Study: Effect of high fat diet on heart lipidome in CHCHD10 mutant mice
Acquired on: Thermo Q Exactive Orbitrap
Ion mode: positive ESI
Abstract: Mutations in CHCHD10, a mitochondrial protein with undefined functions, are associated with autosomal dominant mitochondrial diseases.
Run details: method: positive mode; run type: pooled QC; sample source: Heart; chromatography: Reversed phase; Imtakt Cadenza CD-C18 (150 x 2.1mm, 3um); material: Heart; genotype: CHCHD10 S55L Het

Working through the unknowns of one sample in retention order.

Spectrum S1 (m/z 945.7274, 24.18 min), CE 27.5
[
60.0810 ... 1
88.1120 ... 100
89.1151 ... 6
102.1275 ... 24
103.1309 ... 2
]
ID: Ion formula probably C59H102KO6+. This ion alone may not settle the call. Some main peaks are unassigned, so the spectrum may be mixed. The spectrum may be mixed.

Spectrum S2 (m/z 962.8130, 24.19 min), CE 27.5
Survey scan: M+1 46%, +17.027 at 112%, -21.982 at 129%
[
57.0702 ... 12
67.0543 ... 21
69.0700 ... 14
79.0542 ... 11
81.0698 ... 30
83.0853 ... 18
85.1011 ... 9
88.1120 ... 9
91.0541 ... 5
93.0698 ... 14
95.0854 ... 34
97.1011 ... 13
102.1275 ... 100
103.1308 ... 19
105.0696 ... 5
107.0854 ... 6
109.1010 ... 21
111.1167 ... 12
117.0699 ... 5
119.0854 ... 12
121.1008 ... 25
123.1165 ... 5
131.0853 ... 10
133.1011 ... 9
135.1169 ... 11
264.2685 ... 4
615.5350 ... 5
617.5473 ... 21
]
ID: Main product ions: 121.1008 C9H13+, 95.0854 C7H11+, 81.0698 C6H9+, 67.0543 C5H7+. Ion formula probably C62H108NO6+. Confidence 0.56.

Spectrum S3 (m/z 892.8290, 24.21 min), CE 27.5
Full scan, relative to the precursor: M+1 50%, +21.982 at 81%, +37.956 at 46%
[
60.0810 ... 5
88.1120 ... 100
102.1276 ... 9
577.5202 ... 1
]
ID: Ion formula probably C56H110NO6+. Confidence 0.76.

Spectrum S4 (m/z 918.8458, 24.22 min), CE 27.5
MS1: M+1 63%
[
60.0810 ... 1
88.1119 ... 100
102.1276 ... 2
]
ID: Ion formula probably C58H112NO6+. Likely class: Glycerolipids. Confidence 0.87.

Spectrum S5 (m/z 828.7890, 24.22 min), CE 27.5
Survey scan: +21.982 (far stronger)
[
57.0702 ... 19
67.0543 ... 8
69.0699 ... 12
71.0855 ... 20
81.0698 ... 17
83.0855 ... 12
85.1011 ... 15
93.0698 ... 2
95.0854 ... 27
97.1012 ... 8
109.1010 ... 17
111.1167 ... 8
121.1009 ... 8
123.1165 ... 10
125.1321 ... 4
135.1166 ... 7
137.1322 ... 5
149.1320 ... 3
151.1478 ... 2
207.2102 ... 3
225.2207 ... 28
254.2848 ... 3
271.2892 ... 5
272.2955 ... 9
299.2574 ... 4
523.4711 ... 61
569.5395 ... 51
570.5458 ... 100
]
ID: By mass alone: 109.1010 C8H13+, 95.0854 C7H11+, 81.0698 C6H9+, 71.0855 C5H11+, 57.0702 C4H9+. Formula: undetermined. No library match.

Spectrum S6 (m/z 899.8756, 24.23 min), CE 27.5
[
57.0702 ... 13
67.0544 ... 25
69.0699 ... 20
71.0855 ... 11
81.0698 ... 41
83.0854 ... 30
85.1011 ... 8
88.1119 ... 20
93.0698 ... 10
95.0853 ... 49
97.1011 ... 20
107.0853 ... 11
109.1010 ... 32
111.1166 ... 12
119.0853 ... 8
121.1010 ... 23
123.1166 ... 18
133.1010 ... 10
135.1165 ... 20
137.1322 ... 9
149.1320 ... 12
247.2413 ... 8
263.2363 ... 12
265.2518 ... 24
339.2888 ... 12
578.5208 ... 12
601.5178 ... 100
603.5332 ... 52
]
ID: By mass alone: 109.1010 C8H13+, 95.0853 C7H11+, 83.0854 C6H11+, 81.0698 C6H9+, 67.0544 C5H7+. Formula: undetermined. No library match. The spectrum may be mixed.

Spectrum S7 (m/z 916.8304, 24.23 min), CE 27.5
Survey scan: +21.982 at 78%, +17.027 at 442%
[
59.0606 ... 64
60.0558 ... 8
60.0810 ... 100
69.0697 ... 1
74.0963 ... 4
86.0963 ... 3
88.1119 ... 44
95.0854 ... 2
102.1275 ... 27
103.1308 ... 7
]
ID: Ion formula probably C58H110NO6+. Likely class: Glycerolipids. Confidence 0.85.

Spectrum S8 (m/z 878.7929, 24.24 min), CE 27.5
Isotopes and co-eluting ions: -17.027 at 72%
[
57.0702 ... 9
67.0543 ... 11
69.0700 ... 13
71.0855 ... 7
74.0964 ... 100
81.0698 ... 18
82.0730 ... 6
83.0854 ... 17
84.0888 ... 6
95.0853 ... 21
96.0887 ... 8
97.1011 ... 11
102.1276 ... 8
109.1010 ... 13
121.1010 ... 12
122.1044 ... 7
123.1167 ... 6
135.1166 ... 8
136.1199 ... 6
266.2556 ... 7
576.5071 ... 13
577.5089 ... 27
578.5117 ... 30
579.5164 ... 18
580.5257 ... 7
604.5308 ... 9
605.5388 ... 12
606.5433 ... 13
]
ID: By mass alone: 95.0853 C7H11+, 83.0854 C6H11+, 81.0698 C6H9+, 74.0964 C4H12N+, 69.0700 C5H9+. Formula: undetermined. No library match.

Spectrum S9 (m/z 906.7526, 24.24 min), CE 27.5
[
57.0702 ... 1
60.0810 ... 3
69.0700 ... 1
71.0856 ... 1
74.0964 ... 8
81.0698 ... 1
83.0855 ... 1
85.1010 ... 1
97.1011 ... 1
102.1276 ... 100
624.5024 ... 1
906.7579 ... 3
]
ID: Ion formula probably C58H100NO6+. This scan alone may not settle the call. Confidence 0.87. The spectrum may be mixed.

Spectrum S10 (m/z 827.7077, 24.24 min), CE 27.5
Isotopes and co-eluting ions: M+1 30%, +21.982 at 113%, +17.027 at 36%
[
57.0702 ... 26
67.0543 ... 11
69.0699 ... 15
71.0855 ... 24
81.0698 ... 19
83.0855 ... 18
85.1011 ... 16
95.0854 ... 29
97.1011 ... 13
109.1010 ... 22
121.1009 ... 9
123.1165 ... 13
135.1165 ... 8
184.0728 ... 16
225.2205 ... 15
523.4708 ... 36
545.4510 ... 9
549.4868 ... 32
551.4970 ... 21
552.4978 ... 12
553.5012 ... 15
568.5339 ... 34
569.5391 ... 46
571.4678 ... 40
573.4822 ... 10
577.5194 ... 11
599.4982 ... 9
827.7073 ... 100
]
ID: By mass alone: 109.1010 C8H13+, 95.0854 C7H11+, 81.0698 C6H9+, 71.0855 C5H11+, 57.0702 C4H9+. Formula: undetermined. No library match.

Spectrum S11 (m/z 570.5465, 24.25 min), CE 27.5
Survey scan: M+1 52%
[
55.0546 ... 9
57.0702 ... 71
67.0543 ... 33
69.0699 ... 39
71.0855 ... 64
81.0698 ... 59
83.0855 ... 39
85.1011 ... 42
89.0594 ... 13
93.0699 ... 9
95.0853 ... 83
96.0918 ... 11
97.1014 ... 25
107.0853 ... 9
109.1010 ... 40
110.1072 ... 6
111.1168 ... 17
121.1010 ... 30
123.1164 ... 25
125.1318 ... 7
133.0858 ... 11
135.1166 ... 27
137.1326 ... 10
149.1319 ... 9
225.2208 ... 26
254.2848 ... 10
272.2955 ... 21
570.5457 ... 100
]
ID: By mass alone: 95.0853 C7H11+, 85.1011 C6H13+, 81.0698 C6H9+, 71.0855 C5H11+, 57.0702 C4H9+. Formula: undetermined. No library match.

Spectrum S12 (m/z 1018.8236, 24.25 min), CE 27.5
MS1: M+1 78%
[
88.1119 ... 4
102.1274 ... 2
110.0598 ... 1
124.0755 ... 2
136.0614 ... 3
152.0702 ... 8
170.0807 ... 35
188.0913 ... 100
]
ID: By mass alone: 170.0807 C8H12NO3+, 152.0702 C8H10NO2+. Formula: undetermined. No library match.

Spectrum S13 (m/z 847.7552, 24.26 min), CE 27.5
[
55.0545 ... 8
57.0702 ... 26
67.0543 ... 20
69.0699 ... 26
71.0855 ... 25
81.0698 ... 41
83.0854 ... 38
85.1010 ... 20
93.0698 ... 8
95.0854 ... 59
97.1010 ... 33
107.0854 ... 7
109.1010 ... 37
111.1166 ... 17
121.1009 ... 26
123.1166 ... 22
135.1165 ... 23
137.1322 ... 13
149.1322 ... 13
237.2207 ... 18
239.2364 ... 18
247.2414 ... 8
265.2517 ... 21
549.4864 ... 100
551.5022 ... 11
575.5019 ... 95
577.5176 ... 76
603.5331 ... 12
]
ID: Ion formula probably C53H100NO6+.

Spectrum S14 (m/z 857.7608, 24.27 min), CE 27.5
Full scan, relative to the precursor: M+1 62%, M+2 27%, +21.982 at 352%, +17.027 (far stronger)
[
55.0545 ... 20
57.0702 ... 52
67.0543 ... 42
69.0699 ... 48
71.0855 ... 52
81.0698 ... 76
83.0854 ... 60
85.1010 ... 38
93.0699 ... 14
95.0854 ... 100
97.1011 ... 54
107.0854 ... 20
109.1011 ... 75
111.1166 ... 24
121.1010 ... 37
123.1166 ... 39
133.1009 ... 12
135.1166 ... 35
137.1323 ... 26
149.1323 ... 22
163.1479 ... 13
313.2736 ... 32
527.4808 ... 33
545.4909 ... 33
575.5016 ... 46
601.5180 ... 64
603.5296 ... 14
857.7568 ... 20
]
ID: Likely formula C55H100O6 ([M+H]+, ion C55H101O6+). Confidence 0.81.

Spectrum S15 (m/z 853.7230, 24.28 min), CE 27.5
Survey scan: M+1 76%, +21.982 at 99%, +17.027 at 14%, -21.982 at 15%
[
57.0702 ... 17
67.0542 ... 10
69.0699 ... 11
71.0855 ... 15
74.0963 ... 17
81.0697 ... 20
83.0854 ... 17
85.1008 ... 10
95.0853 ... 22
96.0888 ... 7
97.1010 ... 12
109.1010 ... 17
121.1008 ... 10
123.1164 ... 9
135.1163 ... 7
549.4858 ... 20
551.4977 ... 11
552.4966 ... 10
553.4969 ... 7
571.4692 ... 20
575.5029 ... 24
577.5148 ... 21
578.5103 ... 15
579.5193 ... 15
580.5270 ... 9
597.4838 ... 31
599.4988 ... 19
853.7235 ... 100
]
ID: Likely formula C53H98O6 ([M+Na]+, ion C53H98NaO6+). Likely class: Glycerolipids. This scan alone may not settle the call. Confidence 0.89.

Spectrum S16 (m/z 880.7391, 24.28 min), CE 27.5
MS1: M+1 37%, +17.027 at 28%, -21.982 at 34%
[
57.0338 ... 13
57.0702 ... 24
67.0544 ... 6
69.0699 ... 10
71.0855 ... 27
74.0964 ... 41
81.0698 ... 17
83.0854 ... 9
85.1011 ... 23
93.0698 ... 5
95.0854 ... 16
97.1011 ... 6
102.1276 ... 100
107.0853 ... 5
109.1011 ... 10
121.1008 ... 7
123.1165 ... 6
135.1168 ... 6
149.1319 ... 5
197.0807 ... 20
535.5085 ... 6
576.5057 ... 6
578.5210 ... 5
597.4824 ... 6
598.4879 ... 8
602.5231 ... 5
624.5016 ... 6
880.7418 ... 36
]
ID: The ion is C55H100NaO6+. Likely class: Glycerolipids. The selected precursor is its M+1 isotope peak. Confidence 0.94.

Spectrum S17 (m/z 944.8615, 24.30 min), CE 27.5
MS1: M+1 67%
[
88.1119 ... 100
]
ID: Ion formula probably C60H114NO6+. This scan alone may not settle the call. Confidence 0.75.

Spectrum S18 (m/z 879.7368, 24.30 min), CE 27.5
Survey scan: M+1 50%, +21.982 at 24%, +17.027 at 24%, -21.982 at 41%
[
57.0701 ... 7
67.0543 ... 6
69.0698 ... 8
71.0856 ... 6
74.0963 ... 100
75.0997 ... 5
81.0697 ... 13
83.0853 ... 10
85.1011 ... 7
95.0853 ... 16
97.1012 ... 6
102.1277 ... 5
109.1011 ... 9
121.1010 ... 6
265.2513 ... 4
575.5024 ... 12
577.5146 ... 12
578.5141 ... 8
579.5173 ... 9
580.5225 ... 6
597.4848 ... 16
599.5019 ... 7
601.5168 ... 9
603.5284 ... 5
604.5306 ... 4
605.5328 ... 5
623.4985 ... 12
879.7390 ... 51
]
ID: Assigned ions: 95.0853 C7H11+, 81.0697 C6H9+. The ion is C55H100NaO6+.

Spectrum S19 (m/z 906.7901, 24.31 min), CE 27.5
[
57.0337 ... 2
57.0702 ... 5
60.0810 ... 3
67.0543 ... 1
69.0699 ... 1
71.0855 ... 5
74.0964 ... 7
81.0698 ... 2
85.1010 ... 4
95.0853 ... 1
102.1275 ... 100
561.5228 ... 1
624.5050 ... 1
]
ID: Ion formula probably C59H104NO5+. Confidence 0.56. The spectrum may be mixed.
